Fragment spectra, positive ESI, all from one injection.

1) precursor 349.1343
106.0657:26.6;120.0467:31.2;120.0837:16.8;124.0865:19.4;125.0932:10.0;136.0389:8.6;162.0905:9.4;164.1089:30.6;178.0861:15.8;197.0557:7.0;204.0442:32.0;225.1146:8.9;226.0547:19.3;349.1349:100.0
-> Ion C16H21N4O3S+, likely [M+H]+ of C16H20N4O3S; structure open. This scan alone may not settle the call. (p = 0.74). Observed at 3.1 min.
Annotated peaks: m/z 106.0657 C7H8N+; m/z 120.0837 C5H14NS+; m/z 124.0865 C6H10N3+; m/z 136.0389 C7H6NO2+; m/z 178.0861 C10H12NO2+; m/z 225.1146 C13H13N4+; m/z 226.0547 C10H12NO3S+; m/z 349.1349 precursor
Structure candidates for C16H20N4O3S [M+H]+, most likely first: Cc1cc(C)nc(NS(=O)(=O)c2ccc(NC(=O)C(C)C)cc2)n1, p=13%; CCCC(=O)Nc1ccc(S(=O)(=O)Nc2cc(C)nc(C)n2)cc1, p=5%; not listed, p=82%

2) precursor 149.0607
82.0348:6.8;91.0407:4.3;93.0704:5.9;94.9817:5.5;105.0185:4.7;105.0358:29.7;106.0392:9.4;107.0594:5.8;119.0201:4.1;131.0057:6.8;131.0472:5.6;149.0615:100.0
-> Low-mass fragments fit 93.0704 C7H9+. Formula: undetermined. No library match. Observed at 3.3 min.

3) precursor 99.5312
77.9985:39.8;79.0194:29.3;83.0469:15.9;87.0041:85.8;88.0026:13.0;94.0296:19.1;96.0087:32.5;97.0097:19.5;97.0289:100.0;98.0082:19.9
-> Formula: undetermined. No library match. Observed at 4.4 min.

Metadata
Acquired on: maXis
This injection: run type: blank
Study: CMI - UVA Fecal Metabolomics 10.11.2018
Keywords: CMI, GNPS, Fecal, Metabolomics
